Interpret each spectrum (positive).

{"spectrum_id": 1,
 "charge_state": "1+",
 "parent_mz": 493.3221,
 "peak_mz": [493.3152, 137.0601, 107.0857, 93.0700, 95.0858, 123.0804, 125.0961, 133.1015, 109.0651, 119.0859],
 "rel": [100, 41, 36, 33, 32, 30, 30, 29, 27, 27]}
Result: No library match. Ranked ion formulas (unconfirmed): C26H45N4O3S+ 0.11. Fragments with one fitting formula: 137.0601 C8H9O2+, 133.1015 C10H13+, 125.0961 C8H13O+, 123.0804 C8H11O+, 119.0859 C9H11+, 109.0651 C7H9O+, 107.0857 C8H11+, 95.0858 C7H11+, 93.0700 C7H9+. tR 4.5 min.

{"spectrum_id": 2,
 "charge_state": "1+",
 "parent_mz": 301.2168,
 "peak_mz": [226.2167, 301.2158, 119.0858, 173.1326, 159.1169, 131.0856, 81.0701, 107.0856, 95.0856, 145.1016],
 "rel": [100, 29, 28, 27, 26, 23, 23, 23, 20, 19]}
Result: Ion formula C20H29O2+; adduct and structure open. tR 4.7 min.
Assigned peaks: m/z 301.2158 precursor; m/z 173.1326 C13H17+; m/z 159.1169 C12H15+; m/z 145.1016 C11H13+; m/z 131.0856 C10H11+; m/z 119.0858 C9H11+; m/z 107.0856 C8H11+; m/z 95.0856 C7H11+; m/z 81.0701 C6H9+

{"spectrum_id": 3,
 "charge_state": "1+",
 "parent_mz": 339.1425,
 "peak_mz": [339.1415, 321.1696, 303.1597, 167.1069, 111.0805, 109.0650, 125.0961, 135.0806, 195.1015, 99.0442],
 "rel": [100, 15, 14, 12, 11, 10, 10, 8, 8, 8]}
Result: Ion C15H24NaO7+, likely [M+Na]+ of C15H24O7; structure open. Another ion of the same compound would help confirm this. tR 3.4 min.
Assigned peaks: m/z 339.1415 precursor; m/z 195.1015 C11H15O3+; m/z 167.1069 C10H15O2+; m/z 135.0806 C9H11O+; m/z 125.0961 C8H13O+; m/z 111.0805 C7H11O+; m/z 109.0650 C7H9O+; m/z 99.0442 C5H7O2+

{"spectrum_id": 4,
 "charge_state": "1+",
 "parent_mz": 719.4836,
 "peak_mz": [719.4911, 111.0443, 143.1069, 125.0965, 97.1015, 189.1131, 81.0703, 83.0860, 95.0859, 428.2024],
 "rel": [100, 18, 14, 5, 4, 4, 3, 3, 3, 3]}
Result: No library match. No formula scored well. Fragments with one fitting formula: 143.1069 C8H15O2+, 125.0965 C8H13O+, 111.0443 C6H7O2+, 97.1015 C7H13+, 95.0859 C7H11+, 83.0860 C6H11+, 81.0703 C6H9+. tR 7.5 min.

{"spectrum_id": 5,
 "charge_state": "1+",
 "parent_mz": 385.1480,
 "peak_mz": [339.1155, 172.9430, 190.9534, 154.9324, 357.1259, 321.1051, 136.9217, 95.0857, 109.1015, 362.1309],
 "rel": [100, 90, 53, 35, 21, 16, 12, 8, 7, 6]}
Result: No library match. No formula scored well. Fragments with one fitting formula: 109.1015 C8H13+, 95.0857 C7H11+. tR 4.7 min.

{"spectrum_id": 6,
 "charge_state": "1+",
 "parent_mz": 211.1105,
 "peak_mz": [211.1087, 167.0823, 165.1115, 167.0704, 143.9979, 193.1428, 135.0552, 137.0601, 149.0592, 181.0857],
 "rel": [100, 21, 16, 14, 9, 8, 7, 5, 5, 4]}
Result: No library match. No formula scored well. tR 0.5 min.

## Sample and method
Study organism: Homo sapiens
Mass spectrometer: Q Exactive
Material: surface swab
Setting: house
Extract: ethanol
Title: Homechem LCMS data
Repository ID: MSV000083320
